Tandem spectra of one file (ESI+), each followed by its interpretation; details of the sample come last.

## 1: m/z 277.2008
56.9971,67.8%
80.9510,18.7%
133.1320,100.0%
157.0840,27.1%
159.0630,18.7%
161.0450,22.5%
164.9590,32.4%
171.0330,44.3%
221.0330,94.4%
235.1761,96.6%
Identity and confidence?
Formula: undetermined. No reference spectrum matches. tR 12.1 min.

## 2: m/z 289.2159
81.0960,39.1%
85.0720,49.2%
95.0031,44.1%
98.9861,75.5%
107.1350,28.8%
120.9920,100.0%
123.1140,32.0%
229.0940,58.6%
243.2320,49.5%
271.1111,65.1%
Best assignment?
Formula: undetermined. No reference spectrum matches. tR 12.1 min.

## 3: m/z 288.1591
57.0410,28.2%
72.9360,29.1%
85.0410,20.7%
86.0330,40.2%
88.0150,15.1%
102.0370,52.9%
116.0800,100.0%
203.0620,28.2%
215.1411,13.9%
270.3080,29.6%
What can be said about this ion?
Best ion formula, uncertain: C17H22NO3+. tR 12.1 min.

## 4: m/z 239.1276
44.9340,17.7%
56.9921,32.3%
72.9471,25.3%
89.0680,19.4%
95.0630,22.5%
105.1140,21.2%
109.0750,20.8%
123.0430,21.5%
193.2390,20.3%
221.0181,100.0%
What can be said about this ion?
Best ion formula, uncertain: C13H19O4+. tR 12.2 min.

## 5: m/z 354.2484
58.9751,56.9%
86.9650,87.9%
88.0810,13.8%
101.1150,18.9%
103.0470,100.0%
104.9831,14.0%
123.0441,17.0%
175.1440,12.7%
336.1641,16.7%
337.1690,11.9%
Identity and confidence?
Formula: undetermined. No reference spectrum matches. tR 12.2 min.

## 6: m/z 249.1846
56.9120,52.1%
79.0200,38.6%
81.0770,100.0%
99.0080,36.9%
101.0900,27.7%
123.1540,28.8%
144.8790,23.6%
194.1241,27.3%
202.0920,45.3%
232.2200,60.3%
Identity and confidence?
Formula: undetermined. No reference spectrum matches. tR 12.0 min.

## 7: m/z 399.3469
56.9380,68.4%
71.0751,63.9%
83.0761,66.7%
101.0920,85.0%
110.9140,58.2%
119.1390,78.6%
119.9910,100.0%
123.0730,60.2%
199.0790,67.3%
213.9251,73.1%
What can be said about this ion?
Best ion formula, uncertain: C24H47O4+. This scan alone may not settle the call. Some main peaks are unassigned, so the spectrum may be mixed. tR 12.0 min.

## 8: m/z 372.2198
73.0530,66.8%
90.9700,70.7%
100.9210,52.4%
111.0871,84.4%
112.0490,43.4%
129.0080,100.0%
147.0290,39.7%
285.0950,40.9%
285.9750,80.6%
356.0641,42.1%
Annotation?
Formula: undetermined. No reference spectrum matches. tR 12.0 min.

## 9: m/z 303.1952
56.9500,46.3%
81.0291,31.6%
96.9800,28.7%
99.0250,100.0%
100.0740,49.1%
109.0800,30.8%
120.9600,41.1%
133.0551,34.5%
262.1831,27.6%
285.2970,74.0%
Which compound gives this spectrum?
Formula: undetermined. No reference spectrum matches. tR 12.2 min.

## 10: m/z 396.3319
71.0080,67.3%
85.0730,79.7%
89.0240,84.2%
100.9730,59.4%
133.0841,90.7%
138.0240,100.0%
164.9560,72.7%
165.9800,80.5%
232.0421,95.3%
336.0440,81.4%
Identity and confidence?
Formula: undetermined. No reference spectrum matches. tR 12.0 min.

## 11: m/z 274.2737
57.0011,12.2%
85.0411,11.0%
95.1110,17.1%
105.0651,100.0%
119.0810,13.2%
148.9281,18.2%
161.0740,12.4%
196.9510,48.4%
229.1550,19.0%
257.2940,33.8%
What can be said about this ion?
Best ion formula, uncertain: C16H36NO2+. Some main peaks are unassigned, so the spectrum may be mixed. tR 12.2 min.

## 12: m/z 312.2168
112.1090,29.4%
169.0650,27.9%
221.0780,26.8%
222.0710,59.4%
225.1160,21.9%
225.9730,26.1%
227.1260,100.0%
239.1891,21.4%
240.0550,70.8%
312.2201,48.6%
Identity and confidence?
Best ion formula, uncertain: C17H30NO4+. This ion alone may not settle the call. Some main peaks are unassigned, so the spectrum may be mixed. tR 12.0 min.

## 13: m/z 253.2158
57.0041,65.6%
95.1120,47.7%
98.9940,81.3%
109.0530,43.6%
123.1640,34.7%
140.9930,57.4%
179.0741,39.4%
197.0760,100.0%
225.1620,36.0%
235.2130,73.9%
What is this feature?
Formula: undetermined. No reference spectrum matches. tR 12.1 min.

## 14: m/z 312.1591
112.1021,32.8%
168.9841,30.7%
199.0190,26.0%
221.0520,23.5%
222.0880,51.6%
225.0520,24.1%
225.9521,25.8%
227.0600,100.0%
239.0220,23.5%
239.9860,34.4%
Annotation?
Best ion formula, uncertain: C19H22NO3+. This scan alone may not settle the call. Some main peaks are unassigned, so the spectrum may be mixed. tR 12.1 min.

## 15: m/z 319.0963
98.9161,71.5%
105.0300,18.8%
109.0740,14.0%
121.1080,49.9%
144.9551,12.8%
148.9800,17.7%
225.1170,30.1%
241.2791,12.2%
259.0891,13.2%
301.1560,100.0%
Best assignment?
Formula: undetermined. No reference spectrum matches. tR 12.1 min.

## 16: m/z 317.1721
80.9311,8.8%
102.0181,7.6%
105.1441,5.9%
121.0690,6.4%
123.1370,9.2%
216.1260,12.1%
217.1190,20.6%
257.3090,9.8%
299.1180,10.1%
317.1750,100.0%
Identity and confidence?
Formula: undetermined. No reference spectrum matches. tR 12.1 min.

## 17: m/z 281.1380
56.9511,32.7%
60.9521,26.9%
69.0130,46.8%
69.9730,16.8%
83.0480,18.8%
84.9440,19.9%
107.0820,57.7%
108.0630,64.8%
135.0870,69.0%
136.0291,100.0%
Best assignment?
The ion is C15H21O5+. This scan alone may not settle the call. Some main peaks are unassigned, so the spectrum may be mixed. tR 12.0 min.

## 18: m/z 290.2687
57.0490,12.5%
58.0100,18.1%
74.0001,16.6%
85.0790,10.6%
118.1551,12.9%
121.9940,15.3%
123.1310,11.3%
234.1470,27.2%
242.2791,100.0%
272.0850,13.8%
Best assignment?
Best ion formula, uncertain: C16H36NO3+. This ion alone may not settle the call. tR 12.2 min.

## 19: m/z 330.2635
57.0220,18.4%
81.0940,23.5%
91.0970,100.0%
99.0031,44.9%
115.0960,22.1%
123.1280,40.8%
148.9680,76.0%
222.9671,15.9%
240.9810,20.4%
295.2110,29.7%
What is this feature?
Best ion formula, uncertain: C18H36NO4+. This scan alone may not settle the call. Some main peaks are unassigned, so the spectrum may be mixed. tR 12.0 min.

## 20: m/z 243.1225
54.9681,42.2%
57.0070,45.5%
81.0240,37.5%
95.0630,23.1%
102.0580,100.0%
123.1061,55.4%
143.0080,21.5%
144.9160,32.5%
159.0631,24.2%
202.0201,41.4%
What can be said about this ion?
Best ion formula, uncertain: C12H19O5+. This ion alone may not settle the call. Some main peaks are unassigned, so the spectrum may be mixed. tR 12.2 min.

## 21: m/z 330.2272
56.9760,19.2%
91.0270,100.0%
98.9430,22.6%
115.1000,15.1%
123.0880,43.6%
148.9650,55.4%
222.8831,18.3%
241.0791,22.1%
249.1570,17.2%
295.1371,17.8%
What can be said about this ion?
Best ion formula, uncertain: C17H32NO5+. This scan alone may not settle the call. Some main peaks are unassigned, so the spectrum may be mixed. tR 12.0 min.

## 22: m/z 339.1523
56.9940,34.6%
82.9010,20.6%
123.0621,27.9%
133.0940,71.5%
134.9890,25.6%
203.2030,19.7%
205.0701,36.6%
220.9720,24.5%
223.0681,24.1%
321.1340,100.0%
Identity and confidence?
Formula: undetermined. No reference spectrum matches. tR 12.0 min.

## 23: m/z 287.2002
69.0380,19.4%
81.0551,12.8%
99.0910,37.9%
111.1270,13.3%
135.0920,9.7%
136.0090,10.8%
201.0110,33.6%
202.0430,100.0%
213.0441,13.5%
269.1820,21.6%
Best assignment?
Formula: undetermined. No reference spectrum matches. tR 12.2 min.

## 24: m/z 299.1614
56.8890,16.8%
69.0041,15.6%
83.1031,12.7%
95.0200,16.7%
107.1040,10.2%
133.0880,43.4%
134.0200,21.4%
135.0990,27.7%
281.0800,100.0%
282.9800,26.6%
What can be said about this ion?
Best ion formula, uncertain: C17H24NaO3+. This ion alone may not settle the call. tR 12.0 min.

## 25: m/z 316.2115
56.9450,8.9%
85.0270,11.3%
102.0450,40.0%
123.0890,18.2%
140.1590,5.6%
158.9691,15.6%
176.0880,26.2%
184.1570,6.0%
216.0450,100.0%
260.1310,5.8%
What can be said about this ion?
The ion is C16H30NO5+. This scan alone may not settle the call. Some main peaks are unassigned, so the spectrum may be mixed. tR 12.0 min.

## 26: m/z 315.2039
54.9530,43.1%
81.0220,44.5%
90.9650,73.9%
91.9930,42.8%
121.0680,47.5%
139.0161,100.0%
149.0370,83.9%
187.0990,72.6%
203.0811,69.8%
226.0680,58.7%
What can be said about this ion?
Formula: undetermined. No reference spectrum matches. tR 12.2 min.

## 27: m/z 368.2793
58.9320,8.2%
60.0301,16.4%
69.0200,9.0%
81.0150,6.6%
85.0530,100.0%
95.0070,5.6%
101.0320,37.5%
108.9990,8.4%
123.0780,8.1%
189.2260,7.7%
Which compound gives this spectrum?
Best ion formula, uncertain: C21H38NO4+. tR 12.1 min.

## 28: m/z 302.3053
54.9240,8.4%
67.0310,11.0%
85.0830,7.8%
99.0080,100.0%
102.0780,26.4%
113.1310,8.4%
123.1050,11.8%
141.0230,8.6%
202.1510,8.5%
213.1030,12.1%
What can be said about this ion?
Best ion formula, uncertain: C18H40NO2+. Some main peaks are unassigned, so the spectrum may be mixed. tR 12.0 min.

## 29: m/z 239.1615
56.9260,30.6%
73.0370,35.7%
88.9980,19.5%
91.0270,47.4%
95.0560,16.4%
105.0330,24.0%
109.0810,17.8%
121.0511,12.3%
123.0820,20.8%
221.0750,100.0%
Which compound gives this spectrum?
Formula: undetermined. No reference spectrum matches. tR 12.1 min.

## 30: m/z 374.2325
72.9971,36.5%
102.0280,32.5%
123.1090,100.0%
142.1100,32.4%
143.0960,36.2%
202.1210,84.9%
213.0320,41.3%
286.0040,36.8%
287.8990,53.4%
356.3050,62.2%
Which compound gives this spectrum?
Best ion formula, uncertain: C22H32NO4+. Some main peaks are unassigned, so the spectrum may be mixed. tR 12.1 min.

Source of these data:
Source: Homo sapiens
Mass spectrometer: Orbitrap Eclipse
Material: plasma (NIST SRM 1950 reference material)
Method: MS/MS in quadrupole linear ion trap
Title: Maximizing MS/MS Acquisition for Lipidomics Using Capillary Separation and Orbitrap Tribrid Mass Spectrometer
